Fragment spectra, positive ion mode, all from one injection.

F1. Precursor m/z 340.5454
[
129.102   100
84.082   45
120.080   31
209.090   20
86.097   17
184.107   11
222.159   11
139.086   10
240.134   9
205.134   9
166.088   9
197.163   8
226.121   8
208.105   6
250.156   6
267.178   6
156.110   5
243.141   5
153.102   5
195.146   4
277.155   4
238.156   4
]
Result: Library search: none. No formula scored well. Small ions: 120.080 C8H10N+, 86.097 C5H12N+, 84.082 C5H10N+. Commonly read as 120.080 (phenylalanine immonium), 86.097 (leucine or isoleucine immonium), 84.082 (lysine or pipecolate immonium), though other structures fit. Observed at 2.2 min.

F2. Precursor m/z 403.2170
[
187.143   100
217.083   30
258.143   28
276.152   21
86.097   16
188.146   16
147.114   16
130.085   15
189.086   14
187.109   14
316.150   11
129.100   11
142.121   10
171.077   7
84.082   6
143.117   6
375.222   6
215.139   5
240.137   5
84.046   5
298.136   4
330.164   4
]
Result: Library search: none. No formula scored well. Small ions: 86.097 C5H12N+, 84.082 C5H10N+. Commonly read as 86.097 (leucine or isoleucine immonium), though other structures fit. Observed at 2.2 min.

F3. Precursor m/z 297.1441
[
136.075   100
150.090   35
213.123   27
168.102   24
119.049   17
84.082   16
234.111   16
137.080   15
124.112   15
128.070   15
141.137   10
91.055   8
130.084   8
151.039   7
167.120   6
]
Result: Ion formula probably C14H21N2O5+. Estimated probability 0.88. Observed at 2.2 min.
Peaks:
  84.082 = C5H10N+
  91.055 = C7H7+
  119.049 = C8H7O+
  124.112 = C8H14N+
  128.070 = C6H10NO2+
  136.075 = C8H10NO+
  151.039 = C8H7O3+
  168.102 = C9H14NO2+
  213.123 = C10H17N2O3+ (loss of C4H4O2)
  234.111 = C13H16NO3+ (loss of CH5NO2)

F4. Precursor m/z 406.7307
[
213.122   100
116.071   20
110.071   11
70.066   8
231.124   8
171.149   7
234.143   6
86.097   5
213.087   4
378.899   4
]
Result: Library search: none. No formula scored well. Small ions: 116.071 C5H10NO2+, 70.066 C4H8N+. Observed at 2.3 min.

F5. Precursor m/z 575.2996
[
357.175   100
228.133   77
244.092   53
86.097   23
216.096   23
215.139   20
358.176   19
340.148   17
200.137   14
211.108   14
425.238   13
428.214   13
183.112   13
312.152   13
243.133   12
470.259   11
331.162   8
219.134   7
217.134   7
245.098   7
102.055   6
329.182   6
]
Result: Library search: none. No formula scored well. Small ions: 102.055 C4H8NO2+, 86.097 C5H12N+. Commonly read as 86.097 (leucine or isoleucine immonium), though other structures fit. Observed at 2.4 min.

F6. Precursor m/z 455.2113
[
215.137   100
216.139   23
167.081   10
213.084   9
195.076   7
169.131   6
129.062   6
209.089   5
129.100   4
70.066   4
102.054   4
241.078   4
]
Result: Ion formula C20H31N4O8+; adduct and structure open. Observed at 2.7 min.

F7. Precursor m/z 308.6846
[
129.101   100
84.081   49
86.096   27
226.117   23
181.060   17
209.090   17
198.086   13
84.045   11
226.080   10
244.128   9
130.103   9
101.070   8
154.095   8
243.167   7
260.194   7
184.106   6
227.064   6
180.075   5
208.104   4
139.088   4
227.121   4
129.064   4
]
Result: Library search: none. No formula scored well. Small ions: 101.070 C4H9N2O+, 86.096 C5H12N+, 84.081 C5H10N+, 84.045 C4H6NO+. Commonly read as 86.096 (leucine or isoleucine immonium), 84.081 (lysine or pipecolate immonium), though other structures fit. Observed at 2.7 min.

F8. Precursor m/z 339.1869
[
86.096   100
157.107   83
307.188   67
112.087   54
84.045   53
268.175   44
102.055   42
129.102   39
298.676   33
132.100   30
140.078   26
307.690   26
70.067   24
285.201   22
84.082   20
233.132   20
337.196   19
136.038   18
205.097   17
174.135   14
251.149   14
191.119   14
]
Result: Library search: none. No formula scored well. Small ions: 102.055 C4H8NO2+, 86.096 C5H12N+, 84.082 C5H10N+, 84.045 C4H6NO+. Commonly read as 86.096 (leucine or isoleucine immonium), 84.082 (lysine or pipecolate immonium), 84.045 (glutamate or glutamine fragment), though other structures fit. Observed at 2.8 min.

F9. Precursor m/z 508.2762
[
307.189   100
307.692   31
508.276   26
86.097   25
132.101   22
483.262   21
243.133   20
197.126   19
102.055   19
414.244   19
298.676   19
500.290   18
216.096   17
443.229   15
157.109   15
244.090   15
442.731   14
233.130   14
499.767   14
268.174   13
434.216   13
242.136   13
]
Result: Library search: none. No formula scored well. Small ions: 102.055 C4H8NO2+, 86.097 C5H12N+. Commonly read as 86.097 (leucine or isoleucine immonium), though other structures fit. Observed at 2.8 min.

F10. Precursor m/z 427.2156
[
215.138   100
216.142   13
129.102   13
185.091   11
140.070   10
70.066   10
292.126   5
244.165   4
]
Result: Likely formula C19H30N4O7 ([M+H]+, ion C19H31N4O7+). A better scan would help confirm this. Estimated probability 0.71. Observed at 2.8 min.
Peaks:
  129.102 = C6H13N2O+
  140.070 = C7H10NO2+
  215.138 = C10H19N2O3+
  244.165 = C11H22N3O3+

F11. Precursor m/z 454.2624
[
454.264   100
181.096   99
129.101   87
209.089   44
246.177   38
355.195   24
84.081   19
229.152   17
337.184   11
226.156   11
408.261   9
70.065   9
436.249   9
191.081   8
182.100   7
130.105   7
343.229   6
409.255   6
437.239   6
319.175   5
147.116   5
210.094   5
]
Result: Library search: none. No formula scored well. Small ions: 84.081 C5H10N+, 70.065 C4H8N+. Commonly read as 84.081 (lysine or pipecolate immonium), though other structures fit. Observed at 2.8 min.

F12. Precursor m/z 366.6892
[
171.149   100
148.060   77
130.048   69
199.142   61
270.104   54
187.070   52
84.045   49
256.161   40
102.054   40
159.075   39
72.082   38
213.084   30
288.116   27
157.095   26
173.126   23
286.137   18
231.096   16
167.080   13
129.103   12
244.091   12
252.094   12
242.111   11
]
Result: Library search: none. No formula scored well. Small ions: 129.103 C6H13N2O+, 102.054 C4H8NO2+, 84.045 C4H6NO+, 72.082 C4H10N+. Commonly read as 84.045 (glutamate or glutamine fragment), though other structures fit. Observed at 2.9 min.

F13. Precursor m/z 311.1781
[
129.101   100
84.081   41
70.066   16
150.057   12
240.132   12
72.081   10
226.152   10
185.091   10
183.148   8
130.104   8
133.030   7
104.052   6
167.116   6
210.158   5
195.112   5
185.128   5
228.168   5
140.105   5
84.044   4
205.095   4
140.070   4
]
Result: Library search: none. Tentative formulas, best first: C16H27N2O2S+ (score 0.11, explains 55%). Small ions: 84.081 C5H10N+, 72.081 C4H10N+, 70.066 C4H8N+. Commonly read as 84.081 (lysine or pipecolate immonium), 70.066 (proline immonium), though other structures fit. Observed at 2.9 min.

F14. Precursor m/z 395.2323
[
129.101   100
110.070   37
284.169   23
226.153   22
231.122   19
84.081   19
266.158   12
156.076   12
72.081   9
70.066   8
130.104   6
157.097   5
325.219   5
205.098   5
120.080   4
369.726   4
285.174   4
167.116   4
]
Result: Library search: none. No formula scored well. Small ions: 84.081 C5H10N+, 72.081 C4H10N+, 70.066 C4H8N+. Commonly read as 84.081 (lysine or pipecolate immonium), though other structures fit. Observed at 2.9 min.

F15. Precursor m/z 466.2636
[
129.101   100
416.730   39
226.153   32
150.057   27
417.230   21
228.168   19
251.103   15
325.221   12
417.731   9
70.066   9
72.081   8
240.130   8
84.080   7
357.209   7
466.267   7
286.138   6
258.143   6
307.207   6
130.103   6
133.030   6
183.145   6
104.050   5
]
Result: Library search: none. No formula scored well. Small ions: 104.050 C7H6N+, 84.080 C5H10N+, 72.081 C4H10N+, 70.066 C4H8N+. Observed at 2.9 min.

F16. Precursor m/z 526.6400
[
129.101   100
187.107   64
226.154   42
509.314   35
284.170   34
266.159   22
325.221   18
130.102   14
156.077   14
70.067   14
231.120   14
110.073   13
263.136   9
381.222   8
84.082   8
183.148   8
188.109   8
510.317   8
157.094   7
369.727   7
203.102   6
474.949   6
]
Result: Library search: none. No formula scored well. Observed at 2.9 min.

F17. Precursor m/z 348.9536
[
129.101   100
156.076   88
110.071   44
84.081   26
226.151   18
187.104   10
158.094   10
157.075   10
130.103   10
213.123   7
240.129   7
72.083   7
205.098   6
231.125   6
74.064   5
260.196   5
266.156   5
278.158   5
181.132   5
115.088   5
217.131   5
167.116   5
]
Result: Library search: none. No formula scored well. Small ions: 84.081 C5H10N+. Commonly read as 84.081 (lysine or pipecolate immonium), though other structures fit. Observed at 2.9 min.

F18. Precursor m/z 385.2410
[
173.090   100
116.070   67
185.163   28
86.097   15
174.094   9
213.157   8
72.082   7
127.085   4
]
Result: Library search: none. No formula scored well. Small ions: 116.070 C5H10NO2+, 86.097 C5H12N+. Commonly read as 86.097 (leucine or isoleucine immonium), though other structures fit. Observed at 3.0 min.

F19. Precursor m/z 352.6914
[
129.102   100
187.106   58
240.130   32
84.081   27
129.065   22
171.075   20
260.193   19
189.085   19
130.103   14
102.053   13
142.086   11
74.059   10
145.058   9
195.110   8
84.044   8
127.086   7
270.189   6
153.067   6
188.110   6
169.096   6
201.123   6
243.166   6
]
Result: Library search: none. No formula scored well. Small ions: 129.065 C5H9N2O2+, 84.081 C5H10N+, 84.044 C4H6NO+, 74.059 C3H8NO+. Commonly read as 84.081 (lysine or pipecolate immonium), though other structures fit. Observed at 3.0 min.

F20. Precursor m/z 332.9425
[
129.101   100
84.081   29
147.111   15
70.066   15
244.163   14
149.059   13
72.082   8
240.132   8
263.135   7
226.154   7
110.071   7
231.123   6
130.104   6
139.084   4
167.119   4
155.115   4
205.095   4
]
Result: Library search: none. No formula scored well. Small ions: 110.071 C5H8N3+, 84.081 C5H10N+, 72.082 C4H10N+. Commonly read as 84.081 (lysine or pipecolate immonium), though other structures fit. Observed at 3.0 min.

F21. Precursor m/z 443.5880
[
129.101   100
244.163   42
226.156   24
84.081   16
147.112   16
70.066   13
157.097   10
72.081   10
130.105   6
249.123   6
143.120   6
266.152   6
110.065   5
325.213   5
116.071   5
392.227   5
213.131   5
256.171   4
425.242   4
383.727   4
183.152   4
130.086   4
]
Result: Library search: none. No formula scored well. Small ions: 147.112 C6H15N2O2+, 116.071 C5H10NO2+, 84.081 C5H10N+, 72.081 C4H10N+, 70.066 C4H8N+. Commonly read as 84.081 (lysine or pipecolate immonium), though other structures fit. Observed at 3.0 min.

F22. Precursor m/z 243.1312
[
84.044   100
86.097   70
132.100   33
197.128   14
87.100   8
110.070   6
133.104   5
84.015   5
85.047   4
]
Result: Likely formula C11H18N2O4 ([M+H]+, ion C11H19N2O4+). Likely class: Carboxylic acids and derivatives. Estimated probability 0.84. Observed at 3.0 min.
Chance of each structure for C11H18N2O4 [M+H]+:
  Pyroglutamylleucine, CC(C)CC(NC(=O)C1CCC(=O)N1)C(=O)O 0.21
  none of these 0.79
Peaks:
  84.044 = C4H6NO+
  86.097 = C5H12N+
  197.128 = C10H17N2O2+ (loss of CH2O2)

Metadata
Source given for the study: food metagenome
Acquired on: maXis
Extract: ethanol-water
Method: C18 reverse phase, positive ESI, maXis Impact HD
Material: food
Dataset: GFOP - Food - Plate1-26;28
